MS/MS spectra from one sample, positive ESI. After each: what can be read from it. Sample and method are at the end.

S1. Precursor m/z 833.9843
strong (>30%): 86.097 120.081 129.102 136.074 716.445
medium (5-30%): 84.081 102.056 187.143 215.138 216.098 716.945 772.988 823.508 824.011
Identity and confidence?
By mass alone: 120.081 C8H10N+, 102.056 C4H8NO2+, 86.097 C5H12N+, 84.081 C5H10N+. Often a marker: 120.081 (phenylalanine immonium), 86.097 (leucine or isoleucine immonium), 84.081 (lysine or pipecolate immonium); isomers are possible. Formula: undetermined. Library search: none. Retention time: 4.7 min.

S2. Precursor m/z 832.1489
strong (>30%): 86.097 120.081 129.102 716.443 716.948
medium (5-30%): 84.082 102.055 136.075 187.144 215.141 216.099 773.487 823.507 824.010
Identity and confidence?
By mass alone: 120.081 C8H10N+, 102.055 C4H8NO2+, 86.097 C5H12N+. Often a marker: 120.081 (phenylalanine immonium), 86.097 (leucine or isoleucine immonium); isomers are possible. Formula: undetermined. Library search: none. Retention time: 4.7 min.

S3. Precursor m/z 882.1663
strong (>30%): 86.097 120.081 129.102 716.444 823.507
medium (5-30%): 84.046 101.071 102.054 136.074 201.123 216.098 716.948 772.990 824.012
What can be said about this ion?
By mass alone: 120.081 C8H10N+, 101.071 C4H9N2O+, 86.097 C5H12N+. Often a marker: 120.081 (phenylalanine immonium), 86.097 (leucine or isoleucine immonium); isomers are possible. Formula: undetermined. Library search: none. Retention time: 4.7 min.

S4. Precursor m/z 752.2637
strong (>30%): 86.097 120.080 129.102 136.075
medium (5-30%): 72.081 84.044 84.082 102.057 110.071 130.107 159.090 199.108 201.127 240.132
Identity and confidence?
By mass alone: 120.080 C8H10N+, 110.071 C5H8N3+, 86.097 C5H12N+, 84.044 C4H6NO+, 72.081 C4H10N+. Often a marker: 120.080 (phenylalanine immonium), 110.071 (histidine immonium), 86.097 (leucine or isoleucine immonium); isomers are possible. Formula: undetermined. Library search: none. Retention time: 4.7 min.

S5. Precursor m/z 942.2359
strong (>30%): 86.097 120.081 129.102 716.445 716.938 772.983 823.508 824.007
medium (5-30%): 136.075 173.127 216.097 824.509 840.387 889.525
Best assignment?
By mass alone: 136.075 C8H10NO+, 120.081 C8H10N+, 86.097 C5H12N+. Often a marker: 136.075 (tyrosine immonium), 120.081 (phenylalanine immonium), 86.097 (leucine or isoleucine immonium); isomers are possible. Formula: undetermined. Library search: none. Retention time: 4.7 min.

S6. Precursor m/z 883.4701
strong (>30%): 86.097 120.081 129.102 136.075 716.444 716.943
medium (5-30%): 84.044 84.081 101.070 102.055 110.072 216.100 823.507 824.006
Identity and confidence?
By mass alone: 129.102 C6H13N2O+, 120.081 C8H10N+, 102.055 C4H8NO2+, 101.070 C4H9N2O+, 84.081 C5H10N+, 84.044 C4H6NO+. Often a marker: 120.081 (phenylalanine immonium), 84.081 (lysine or pipecolate immonium), 84.044 (glutamate or glutamine fragment); isomers are possible. Formula: undetermined. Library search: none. Retention time: 4.7 min.

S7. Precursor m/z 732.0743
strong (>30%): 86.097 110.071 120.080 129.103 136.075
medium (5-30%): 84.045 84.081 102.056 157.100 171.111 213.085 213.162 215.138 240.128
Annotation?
By mass alone: 157.100 C12H13+, 129.103 C6H13N2O+, 120.080 C8H10N+, 110.071 C5H8N3+, 86.097 C5H12N+, 84.081 C5H10N+, 84.045 C4H6NO+. Often a marker: 120.080 (phenylalanine immonium), 110.071 (histidine immonium), 86.097 (leucine or isoleucine immonium); isomers are possible. Formula: undetermined. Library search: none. Retention time: 4.7 min.

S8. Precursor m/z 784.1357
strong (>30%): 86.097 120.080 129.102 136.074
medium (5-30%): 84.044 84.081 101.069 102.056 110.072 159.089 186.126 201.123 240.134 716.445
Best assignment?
By mass alone: 120.080 C8H10N+, 86.097 C5H12N+, 84.081 C5H10N+, 84.044 C4H6NO+. Often a marker: 120.080 (phenylalanine immonium), 86.097 (leucine or isoleucine immonium), 84.081 (lysine or pipecolate immonium); isomers are possible. Formula: undetermined. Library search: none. Retention time: 4.7 min.

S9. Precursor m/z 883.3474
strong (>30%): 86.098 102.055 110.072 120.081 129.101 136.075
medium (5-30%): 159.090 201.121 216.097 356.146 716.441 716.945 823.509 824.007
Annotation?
By mass alone: 120.081 C8H10N+, 102.055 C4H8NO2+. Often a marker: 120.081 (phenylalanine immonium); isomers are possible. Formula: undetermined. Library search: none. Retention time: 4.7 min.

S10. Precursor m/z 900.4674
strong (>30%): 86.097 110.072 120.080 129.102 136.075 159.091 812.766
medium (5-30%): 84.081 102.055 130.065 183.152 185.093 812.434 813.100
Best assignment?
By mass alone: 159.091 C10H11N2+, 130.065 C9H8N+, 120.080 C8H10N+, 102.055 C4H8NO2+, 86.097 C5H12N+, 84.081 C5H10N+. Often a marker: 159.091 (tryptophan immonium), 130.065 (indole methylene), 120.080 (phenylalanine immonium); isomers are possible. Formula: undetermined. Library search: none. Retention time: 4.8 min.

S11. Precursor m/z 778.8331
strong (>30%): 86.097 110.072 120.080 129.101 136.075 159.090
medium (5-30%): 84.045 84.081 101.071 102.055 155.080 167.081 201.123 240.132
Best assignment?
By mass alone: 120.080 C8H10N+, 102.055 C4H8NO2+, 101.071 C4H9N2O+, 86.097 C5H12N+, 84.081 C5H10N+, 84.045 C4H6NO+. Often a marker: 120.080 (phenylalanine immonium), 86.097 (leucine or isoleucine immonium), 84.081 (lysine or pipecolate immonium); isomers are possible. Formula: undetermined. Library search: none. Retention time: 4.8 min.

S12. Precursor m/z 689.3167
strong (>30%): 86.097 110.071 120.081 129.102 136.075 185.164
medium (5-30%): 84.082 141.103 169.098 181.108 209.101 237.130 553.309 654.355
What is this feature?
By mass alone: 141.103 C7H13N2O+, 129.102 C6H13N2O+, 120.081 C8H10N+, 110.071 C5H8N3+, 86.097 C5H12N+. Often a marker: 120.081 (phenylalanine immonium), 110.071 (histidine immonium), 86.097 (leucine or isoleucine immonium); isomers are possible. Formula: undetermined. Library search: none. Retention time: 4.8 min.

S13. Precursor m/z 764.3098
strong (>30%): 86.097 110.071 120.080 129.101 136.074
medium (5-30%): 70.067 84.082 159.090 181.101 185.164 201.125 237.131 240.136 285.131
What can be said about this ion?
By mass alone: 120.080 C8H10N+, 110.071 C5H8N3+. Often a marker: 120.080 (phenylalanine immonium), 110.071 (histidine immonium); isomers are possible. Formula: undetermined. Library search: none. Retention time: 4.8 min.

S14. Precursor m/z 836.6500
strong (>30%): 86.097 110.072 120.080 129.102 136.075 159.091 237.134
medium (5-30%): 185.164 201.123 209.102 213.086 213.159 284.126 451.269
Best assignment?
By mass alone: 129.102 C6H13N2O+, 120.080 C8H10N+, 86.097 C5H12N+. Often a marker: 120.080 (phenylalanine immonium), 86.097 (leucine or isoleucine immonium); isomers are possible. Formula: undetermined. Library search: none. Retention time: 4.8 min.

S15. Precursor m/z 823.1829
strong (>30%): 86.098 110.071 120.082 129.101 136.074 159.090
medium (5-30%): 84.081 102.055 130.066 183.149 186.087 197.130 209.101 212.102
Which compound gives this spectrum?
By mass alone: 130.066 C9H8N+, 110.071 C5H8N3+, 102.055 C4H8NO2+, 84.081 C5H10N+. Often a marker: 130.066 (indole methylene), 110.071 (histidine immonium), 84.081 (lysine or pipecolate immonium); isomers are possible. Formula: undetermined. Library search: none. Retention time: 4.8 min.

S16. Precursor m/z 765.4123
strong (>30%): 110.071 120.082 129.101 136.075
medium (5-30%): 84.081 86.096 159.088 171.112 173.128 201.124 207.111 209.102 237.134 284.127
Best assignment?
By mass alone: 110.071 C5H8N3+, 86.096 C5H12N+, 84.081 C5H10N+. Often a marker: 110.071 (histidine immonium), 86.096 (leucine or isoleucine immonium), 84.081 (lysine or pipecolate immonium); isomers are possible. Formula: undetermined. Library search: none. Retention time: 4.8 min.

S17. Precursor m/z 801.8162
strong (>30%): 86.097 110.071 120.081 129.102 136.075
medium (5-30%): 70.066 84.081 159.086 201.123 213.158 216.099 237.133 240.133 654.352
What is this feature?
By mass alone: 129.102 C6H13N2O+, 120.081 C8H10N+, 86.097 C5H12N+, 84.081 C5H10N+. Often a marker: 120.081 (phenylalanine immonium), 86.097 (leucine or isoleucine immonium), 84.081 (lysine or pipecolate immonium); isomers are possible. Formula: undetermined. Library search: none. Retention time: 4.8 min.

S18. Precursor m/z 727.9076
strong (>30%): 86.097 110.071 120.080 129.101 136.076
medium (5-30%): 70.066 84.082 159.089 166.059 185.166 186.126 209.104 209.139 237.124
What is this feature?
By mass alone: 136.076 C8H10NO+, 120.080 C8H10N+, 86.097 C5H12N+. Often a marker: 136.076 (tyrosine immonium), 120.080 (phenylalanine immonium), 86.097 (leucine or isoleucine immonium); isomers are possible. Formula: undetermined. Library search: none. Retention time: 4.8 min.

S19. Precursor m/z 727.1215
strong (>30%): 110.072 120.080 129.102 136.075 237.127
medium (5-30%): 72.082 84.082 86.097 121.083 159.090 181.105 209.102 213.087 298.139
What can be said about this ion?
By mass alone: 136.075 C8H10NO+, 129.102 C6H13N2O+, 120.080 C8H10N+, 86.097 C5H12N+. Often a marker: 136.075 (tyrosine immonium), 120.080 (phenylalanine immonium), 86.097 (leucine or isoleucine immonium); isomers are possible. Formula: undetermined. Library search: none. Retention time: 4.8 min.

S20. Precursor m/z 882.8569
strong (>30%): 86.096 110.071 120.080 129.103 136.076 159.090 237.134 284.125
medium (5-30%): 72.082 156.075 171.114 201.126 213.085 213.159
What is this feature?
By mass alone: 136.076 C8H10NO+, 129.103 C6H13N2O+, 120.080 C8H10N+, 110.071 C5H8N3+, 86.096 C5H12N+. Often a marker: 136.076 (tyrosine immonium), 120.080 (phenylalanine immonium), 110.071 (histidine immonium); isomers are possible. Formula: undetermined. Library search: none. Retention time: 4.8 min.

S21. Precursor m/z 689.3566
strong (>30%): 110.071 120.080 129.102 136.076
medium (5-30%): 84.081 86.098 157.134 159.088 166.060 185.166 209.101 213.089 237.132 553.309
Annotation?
By mass alone: 157.134 C8H17N2O+, 136.076 C8H10NO+, 129.102 C6H13N2O+, 120.080 C8H10N+, 84.081 C5H10N+. Often a marker: 136.076 (tyrosine immonium), 120.080 (phenylalanine immonium), 84.081 (lysine or pipecolate immonium); isomers are possible. Formula: undetermined. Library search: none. Retention time: 4.8 min.

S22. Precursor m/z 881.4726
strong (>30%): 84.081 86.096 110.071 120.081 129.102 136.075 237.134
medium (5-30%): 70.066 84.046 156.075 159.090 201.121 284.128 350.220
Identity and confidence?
By mass alone: 120.081 C8H10N+, 110.071 C5H8N3+, 86.096 C5H12N+, 84.081 C5H10N+, 70.066 C4H8N+. Often a marker: 120.081 (phenylalanine immonium), 110.071 (histidine immonium), 86.096 (leucine or isoleucine immonium); isomers are possible. Formula: undetermined. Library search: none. Retention time: 4.9 min.

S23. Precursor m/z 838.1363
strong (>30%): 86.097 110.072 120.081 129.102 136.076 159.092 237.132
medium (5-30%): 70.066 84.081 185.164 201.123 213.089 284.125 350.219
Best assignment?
By mass alone: 159.092 C10H11N2+, 136.076 C8H10NO+, 129.102 C6H13N2O+, 120.081 C8H10N+, 86.097 C5H12N+, 84.081 C5H10N+. Often a marker: 159.092 (tryptophan immonium), 136.076 (tyrosine immonium), 120.081 (phenylalanine immonium); isomers are possible. Formula: undetermined. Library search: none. Retention time: 4.9 min.

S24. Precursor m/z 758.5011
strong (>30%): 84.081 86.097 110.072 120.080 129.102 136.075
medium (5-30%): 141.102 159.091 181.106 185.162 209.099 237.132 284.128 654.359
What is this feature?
By mass alone: 159.091 C10H11N2+, 141.102 C7H13N2O+, 129.102 C6H13N2O+, 86.097 C5H12N+, 84.081 C5H10N+. Often a marker: 159.091 (tryptophan immonium), 86.097 (leucine or isoleucine immonium), 84.081 (lysine or pipecolate immonium); isomers are possible. Formula: undetermined. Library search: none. Retention time: 4.9 min.

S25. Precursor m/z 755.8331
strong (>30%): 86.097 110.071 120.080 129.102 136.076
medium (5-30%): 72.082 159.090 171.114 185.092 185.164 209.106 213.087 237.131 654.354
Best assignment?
By mass alone: 136.076 C8H10NO+, 129.102 C6H13N2O+, 120.080 C8H10N+, 110.071 C5H8N3+, 86.097 C5H12N+. Often a marker: 136.076 (tyrosine immonium), 120.080 (phenylalanine immonium), 110.071 (histidine immonium); isomers are possible. Formula: undetermined. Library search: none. Retention time: 4.9 min.

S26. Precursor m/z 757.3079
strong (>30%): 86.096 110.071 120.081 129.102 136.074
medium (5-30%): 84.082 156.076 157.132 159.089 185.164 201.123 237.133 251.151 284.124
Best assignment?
By mass alone: 156.076 C6H10N3O2+, 120.081 C8H10N+, 110.071 C5H8N3+, 86.096 C5H12N+, 84.082 C5H10N+. Often a marker: 120.081 (phenylalanine immonium), 110.071 (histidine immonium), 86.096 (leucine or isoleucine immonium); isomers are possible. Formula: undetermined. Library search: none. Retention time: 4.9 min.

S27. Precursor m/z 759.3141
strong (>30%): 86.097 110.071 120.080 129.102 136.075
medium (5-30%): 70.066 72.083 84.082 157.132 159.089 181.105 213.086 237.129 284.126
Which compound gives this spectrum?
By mass alone: 120.080 C8H10N+, 110.071 C5H8N3+, 86.097 C5H12N+. Often a marker: 120.080 (phenylalanine immonium), 110.071 (histidine immonium), 86.097 (leucine or isoleucine immonium); isomers are possible. Formula: undetermined. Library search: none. Retention time: 4.9 min.

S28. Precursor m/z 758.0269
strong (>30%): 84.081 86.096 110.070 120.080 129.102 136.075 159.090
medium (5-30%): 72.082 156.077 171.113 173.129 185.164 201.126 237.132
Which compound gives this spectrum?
By mass alone: 171.113 C8H15N2O2+, 136.075 C8H10NO+, 120.080 C8H10N+, 110.070 C5H8N3+, 86.096 C5H12N+, 84.081 C5H10N+. Often a marker: 136.075 (tyrosine immonium), 120.080 (phenylalanine immonium), 110.070 (histidine immonium); isomers are possible. Formula: undetermined. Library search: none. Retention time: 4.9 min.

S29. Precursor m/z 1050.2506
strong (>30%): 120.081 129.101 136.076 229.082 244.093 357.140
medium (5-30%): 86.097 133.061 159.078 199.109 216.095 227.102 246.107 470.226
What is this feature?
By mass alone: 136.076 C8H10NO+, 120.081 C8H10N+, 86.097 C5H12N+. Often a marker: 136.076 (tyrosine immonium), 120.081 (phenylalanine immonium), 86.097 (leucine or isoleucine immonium); isomers are possible. Formula: undetermined. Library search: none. Retention time: 4.9 min.

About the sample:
Source: Homo sapiens
MS platform: impact
Sample: material: intestinal biopsy; clinical group: inflammatory bowel disease
